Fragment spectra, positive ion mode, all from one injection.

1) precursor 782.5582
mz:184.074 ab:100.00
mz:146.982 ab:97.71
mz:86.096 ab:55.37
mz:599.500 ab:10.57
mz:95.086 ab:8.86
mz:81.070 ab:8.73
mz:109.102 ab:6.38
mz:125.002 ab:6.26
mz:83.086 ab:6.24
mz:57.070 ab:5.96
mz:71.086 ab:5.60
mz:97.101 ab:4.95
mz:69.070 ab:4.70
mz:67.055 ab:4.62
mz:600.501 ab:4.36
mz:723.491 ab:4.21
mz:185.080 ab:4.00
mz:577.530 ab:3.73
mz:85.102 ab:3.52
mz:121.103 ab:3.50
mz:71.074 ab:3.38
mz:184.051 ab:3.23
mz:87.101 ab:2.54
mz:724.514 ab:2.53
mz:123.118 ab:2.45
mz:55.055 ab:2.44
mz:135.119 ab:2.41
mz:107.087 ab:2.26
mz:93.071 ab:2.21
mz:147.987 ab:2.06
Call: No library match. No confident formula. Fragments with one fitting formula: 95.086 C7H11+, 86.096 C5H12N+, 83.086 C6H11+, 81.070 C6H9+, 71.086 C5H11+, 57.070 C4H9+. It comes off at 341 s.

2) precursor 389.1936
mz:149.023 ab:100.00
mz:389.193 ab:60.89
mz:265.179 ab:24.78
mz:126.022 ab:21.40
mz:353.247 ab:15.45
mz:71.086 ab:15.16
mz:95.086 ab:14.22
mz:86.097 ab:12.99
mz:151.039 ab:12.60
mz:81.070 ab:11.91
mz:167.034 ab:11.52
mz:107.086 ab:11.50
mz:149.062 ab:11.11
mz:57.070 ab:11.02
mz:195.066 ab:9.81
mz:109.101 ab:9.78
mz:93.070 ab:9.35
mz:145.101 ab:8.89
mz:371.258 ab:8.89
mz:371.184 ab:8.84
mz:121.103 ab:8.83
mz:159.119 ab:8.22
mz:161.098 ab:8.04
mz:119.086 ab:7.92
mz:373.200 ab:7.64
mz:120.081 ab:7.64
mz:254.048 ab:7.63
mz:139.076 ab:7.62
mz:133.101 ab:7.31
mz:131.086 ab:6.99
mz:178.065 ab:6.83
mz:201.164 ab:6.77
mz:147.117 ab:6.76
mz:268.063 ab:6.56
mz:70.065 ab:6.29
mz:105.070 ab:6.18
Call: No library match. No confident formula. Fragments with one fitting formula: 147.117 C11H15+, 145.101 C11H13+, 133.101 C10H13+, 131.086 C10H11+, 120.081 C8H10N+, 119.086 C9H11+, 109.101 C8H13+, 107.086 C8H11+, 105.070 C8H9+, 95.086 C7H11+, 93.070 C7H9+, 86.097 C5H12N+, 81.070 C6H9+, 71.086 C5H11+, 70.065 C4H8N+, 57.070 C4H9+. It comes off at 181 s.

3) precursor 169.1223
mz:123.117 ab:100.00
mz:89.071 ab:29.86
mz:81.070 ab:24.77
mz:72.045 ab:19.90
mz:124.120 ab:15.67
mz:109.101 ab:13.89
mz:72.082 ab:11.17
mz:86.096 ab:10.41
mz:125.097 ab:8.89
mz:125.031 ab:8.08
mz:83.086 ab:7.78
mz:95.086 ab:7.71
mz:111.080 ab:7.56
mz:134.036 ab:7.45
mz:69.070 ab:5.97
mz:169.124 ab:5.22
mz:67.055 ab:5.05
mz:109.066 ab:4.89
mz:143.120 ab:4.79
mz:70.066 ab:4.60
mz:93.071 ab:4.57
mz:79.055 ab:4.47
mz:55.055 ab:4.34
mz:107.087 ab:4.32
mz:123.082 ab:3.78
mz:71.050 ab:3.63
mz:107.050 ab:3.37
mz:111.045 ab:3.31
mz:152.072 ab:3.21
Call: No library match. No confident formula. Precursor loses CH2O2 to 123.117, C2H4O2 to 109.101. Fragments with one fitting formula: 125.097 C8H13O+, 123.117 C9H15+, 109.101 C8H13+, 95.086 C7H11+, 83.086 C6H11+, 81.070 C6H9+, 69.070 C5H9+, 67.055 C5H7+. It comes off at 128 s.

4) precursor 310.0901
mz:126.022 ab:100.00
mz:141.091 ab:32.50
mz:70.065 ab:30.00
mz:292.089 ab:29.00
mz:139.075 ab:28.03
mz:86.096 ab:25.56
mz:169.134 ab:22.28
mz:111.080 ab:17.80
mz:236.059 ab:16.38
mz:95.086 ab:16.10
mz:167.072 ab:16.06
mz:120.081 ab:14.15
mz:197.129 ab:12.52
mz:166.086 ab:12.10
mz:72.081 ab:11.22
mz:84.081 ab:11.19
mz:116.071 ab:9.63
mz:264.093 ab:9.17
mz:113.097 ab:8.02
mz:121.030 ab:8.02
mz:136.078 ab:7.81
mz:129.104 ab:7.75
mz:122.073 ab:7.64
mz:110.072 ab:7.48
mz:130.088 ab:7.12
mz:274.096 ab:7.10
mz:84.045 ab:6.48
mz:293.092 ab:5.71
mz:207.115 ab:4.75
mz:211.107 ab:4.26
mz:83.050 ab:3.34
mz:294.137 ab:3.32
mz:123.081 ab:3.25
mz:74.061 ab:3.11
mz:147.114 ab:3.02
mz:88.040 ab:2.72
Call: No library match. No confident formula. Fragments with one fitting formula: 120.081 C8H10N+, 116.071 C5H10NO2+, 95.086 C7H11+, 86.096 C5H12N+, 84.081 C5H10N+, 84.045 C4H6NO+, 72.081 C4H10N+, 70.065 C4H8N+. It comes off at 58 s.

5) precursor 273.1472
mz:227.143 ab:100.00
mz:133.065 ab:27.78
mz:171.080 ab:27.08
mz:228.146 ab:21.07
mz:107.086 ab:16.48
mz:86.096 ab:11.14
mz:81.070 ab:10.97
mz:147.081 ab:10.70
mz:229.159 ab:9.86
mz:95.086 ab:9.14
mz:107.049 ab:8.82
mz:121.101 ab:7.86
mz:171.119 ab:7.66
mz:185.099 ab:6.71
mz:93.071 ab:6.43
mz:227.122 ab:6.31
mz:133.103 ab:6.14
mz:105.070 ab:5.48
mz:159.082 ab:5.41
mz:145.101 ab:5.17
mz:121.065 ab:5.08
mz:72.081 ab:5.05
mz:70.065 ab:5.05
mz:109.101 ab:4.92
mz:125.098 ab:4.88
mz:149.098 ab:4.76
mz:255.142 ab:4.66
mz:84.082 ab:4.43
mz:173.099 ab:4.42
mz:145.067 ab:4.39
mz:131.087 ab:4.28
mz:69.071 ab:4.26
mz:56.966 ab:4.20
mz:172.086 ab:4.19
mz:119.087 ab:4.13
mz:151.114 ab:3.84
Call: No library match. No confident formula. Precursor loses CH2O2 to 227.143. Fragments with one fitting formula: 145.101 C11H13+, 121.101 C9H13+, 107.086 C8H11+, 105.070 C8H9+, 95.086 C7H11+, 93.071 C7H9+, 86.096 C5H12N+, 81.070 C6H9+, 72.081 C4H10N+, 70.065 C4H8N+. It comes off at 143 s.

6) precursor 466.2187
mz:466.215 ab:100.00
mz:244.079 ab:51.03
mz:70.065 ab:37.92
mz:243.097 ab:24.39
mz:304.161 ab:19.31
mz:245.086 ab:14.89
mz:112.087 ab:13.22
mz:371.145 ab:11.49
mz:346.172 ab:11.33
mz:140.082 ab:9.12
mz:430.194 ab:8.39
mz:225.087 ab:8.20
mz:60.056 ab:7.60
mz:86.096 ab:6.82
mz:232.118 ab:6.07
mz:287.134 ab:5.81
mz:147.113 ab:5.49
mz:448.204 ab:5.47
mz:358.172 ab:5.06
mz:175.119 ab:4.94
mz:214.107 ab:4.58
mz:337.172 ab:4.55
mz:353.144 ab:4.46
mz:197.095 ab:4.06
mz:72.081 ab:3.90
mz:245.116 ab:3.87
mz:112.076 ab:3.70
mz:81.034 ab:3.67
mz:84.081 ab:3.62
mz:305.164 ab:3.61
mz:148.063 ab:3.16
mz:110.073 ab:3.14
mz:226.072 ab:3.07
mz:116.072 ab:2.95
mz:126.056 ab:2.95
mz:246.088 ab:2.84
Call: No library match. No confident formula. Fragments with one fitting formula: 147.113 C6H15N2O2+, 86.096 C5H12N+, 84.081 C5H10N+, 72.081 C4H10N+, 70.065 C4H8N+. It comes off at 24 s.

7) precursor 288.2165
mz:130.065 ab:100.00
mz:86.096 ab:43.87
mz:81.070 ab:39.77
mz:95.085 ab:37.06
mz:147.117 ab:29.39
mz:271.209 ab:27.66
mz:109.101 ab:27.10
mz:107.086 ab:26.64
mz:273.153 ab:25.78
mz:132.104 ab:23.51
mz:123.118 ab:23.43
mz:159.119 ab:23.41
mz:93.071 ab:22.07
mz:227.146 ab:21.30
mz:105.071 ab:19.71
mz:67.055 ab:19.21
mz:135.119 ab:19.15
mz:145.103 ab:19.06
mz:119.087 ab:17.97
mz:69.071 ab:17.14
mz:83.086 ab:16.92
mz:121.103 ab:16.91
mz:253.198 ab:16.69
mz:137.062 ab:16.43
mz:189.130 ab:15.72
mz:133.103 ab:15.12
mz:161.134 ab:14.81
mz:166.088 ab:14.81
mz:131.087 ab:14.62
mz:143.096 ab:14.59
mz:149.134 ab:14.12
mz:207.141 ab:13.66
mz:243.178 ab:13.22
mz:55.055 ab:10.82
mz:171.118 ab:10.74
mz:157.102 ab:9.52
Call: Best ion formula, uncertain: C15H30NO4+. It comes off at 224 s.

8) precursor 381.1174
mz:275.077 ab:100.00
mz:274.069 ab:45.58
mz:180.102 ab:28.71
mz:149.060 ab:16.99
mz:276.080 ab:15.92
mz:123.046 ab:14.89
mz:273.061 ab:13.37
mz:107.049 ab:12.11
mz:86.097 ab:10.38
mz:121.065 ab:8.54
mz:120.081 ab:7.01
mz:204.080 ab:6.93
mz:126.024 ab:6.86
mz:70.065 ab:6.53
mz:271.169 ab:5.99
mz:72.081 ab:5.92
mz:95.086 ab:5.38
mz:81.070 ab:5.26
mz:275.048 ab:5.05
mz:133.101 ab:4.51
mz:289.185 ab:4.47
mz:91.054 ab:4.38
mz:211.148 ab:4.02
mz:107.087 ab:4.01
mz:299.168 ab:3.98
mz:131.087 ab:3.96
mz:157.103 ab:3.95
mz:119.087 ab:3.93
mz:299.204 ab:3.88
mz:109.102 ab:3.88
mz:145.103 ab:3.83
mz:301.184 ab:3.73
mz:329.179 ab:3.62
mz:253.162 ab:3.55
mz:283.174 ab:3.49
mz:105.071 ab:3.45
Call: Best ion formula, uncertain: C19H17N4O5+. (p = 0.66). It comes off at 174 s.
Annotated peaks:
275.077 = C12H11N4O4+
274.069 = C12H10N4O4+•
273.061 = C12H9N4O4+
204.080 = C15H10N+
149.060 = C9H9O2+
121.065 = C8H9O+
120.081 = C8H10N+
107.049 = C7H7O+
95.086 = C7H11+
91.054 = C7H7+
81.070 = C6H9+
70.065 = C4H8N+

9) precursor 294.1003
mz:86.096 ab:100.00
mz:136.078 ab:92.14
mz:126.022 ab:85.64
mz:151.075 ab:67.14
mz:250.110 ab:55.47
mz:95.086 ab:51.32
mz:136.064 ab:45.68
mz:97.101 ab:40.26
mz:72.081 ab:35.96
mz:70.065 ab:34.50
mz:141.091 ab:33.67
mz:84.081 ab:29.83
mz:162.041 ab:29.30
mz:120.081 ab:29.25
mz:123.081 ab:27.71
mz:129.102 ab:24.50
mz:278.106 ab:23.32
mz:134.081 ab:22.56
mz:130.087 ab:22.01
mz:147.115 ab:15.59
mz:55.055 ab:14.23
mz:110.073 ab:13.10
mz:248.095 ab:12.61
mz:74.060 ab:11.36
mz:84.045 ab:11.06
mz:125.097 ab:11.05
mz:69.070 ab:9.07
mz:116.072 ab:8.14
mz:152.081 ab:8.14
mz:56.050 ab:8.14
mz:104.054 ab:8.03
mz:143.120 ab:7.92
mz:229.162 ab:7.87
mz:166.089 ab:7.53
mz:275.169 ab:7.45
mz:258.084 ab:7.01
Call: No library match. No confident formula. Precursor loses CO2 to 250.110, CH2O2 to 248.095. Fragments with one fitting formula: 134.081 C5H12NO3+, 125.097 C8H13O+, 120.081 C8H10N+, 97.101 C7H13+, 95.086 C7H11+, 86.096 C5H12N+, 84.081 C5H10N+, 84.045 C4H6NO+, 74.060 C3H8NO+, 72.081 C4H10N+, 70.065 C4H8N+, 69.070 C5H9+, 56.050 C3H6N+, 55.055 C4H7+. It comes off at 111 s.

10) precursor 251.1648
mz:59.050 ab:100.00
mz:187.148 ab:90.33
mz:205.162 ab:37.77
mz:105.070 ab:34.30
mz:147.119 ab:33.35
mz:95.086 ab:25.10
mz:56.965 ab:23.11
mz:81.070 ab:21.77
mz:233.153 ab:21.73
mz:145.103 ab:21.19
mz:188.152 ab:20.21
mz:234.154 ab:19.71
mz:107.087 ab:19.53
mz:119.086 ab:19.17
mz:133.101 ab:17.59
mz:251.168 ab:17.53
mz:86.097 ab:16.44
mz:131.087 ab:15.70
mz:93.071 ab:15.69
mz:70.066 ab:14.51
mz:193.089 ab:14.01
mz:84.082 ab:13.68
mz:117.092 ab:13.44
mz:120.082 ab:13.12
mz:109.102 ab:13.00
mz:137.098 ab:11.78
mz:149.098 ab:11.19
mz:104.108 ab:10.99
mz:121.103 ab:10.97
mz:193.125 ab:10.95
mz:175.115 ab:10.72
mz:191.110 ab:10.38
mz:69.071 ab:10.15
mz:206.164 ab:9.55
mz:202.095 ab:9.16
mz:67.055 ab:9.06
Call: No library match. No confident formula. Precursor loses CH2O2 + H2O to 187.148. Fragments with one fitting formula: 133.101 C10H13+, 119.086 C9H11+, 105.070 C8H9+, 104.108 C5H14NO+, 95.086 C7H11+, 93.071 C7H9+, 86.097 C5H12N+, 84.082 C5H10N+, 81.070 C6H9+, 70.066 C4H8N+, 69.071 C5H9+, 67.055 C5H7+, 59.050 C3H7O+. It comes off at 151 s.

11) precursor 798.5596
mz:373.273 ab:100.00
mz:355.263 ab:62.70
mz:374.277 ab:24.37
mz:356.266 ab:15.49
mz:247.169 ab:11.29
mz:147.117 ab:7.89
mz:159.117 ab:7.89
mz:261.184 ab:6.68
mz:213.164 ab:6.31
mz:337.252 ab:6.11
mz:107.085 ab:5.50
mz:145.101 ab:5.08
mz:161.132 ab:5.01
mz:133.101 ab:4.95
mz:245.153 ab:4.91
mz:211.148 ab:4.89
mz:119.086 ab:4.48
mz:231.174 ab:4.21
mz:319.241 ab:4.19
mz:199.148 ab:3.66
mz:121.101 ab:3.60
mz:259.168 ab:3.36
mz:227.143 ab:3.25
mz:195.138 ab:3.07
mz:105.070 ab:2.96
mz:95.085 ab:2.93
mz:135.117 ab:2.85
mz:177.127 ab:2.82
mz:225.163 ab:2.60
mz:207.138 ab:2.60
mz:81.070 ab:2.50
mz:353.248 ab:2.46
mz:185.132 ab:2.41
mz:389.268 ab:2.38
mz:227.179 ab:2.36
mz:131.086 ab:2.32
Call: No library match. No confident formula. Fragments with one fitting formula: 161.132 C12H17+, 159.117 C12H15+, 147.117 C11H15+, 145.101 C11H13+, 107.085 C8H11+. It comes off at 261 s.

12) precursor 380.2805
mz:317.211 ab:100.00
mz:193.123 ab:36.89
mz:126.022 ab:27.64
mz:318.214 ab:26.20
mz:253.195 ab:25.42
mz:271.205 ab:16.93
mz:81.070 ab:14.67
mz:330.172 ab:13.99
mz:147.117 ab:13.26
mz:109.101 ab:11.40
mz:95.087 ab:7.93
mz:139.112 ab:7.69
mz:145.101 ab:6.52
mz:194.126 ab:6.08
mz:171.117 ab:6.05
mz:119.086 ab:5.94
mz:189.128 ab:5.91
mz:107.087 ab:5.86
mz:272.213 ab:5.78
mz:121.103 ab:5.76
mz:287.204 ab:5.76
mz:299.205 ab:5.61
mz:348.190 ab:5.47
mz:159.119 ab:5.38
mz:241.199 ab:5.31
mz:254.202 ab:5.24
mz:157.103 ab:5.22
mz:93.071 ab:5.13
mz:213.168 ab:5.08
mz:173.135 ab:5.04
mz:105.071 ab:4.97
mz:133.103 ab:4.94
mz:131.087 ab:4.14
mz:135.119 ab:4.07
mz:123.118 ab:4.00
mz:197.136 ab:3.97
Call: Best ion formula, uncertain: C22H38NO4+. (p = 0.57). It comes off at 253 s.
Annotated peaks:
317.211 = C20H29O3+ (loss of C2H9NO)
271.205 = C19H27O+
253.195 = C19H25+
193.123 = C12H17O2+
189.128 = C13H17O+
171.117 = C13H15+
147.117 = C11H15+
145.101 = C11H13+
139.112 = C9H15O+
119.086 = C9H11+
109.101 = C8H13+
105.071 = C8H9+
95.087 = C7H11+
93.071 = C7H9+
81.070 = C6H9+

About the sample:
Organism or sample type: Mus musculus
Instrument: Q-Exactive
Preparation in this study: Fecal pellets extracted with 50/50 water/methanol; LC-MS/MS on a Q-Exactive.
Cage: 12
Medium: high-fat diet
Genotype: LDLR knockout
Dose: 4 weeks
Setting: On counter
Latitude and longitude as deposited: 32.84 N, 117.26 W
Treatment: room air control
Extract: 50/50 water/methanol
Material: feces
Time: collection 3
Project: Mouse Fecal Metabolites
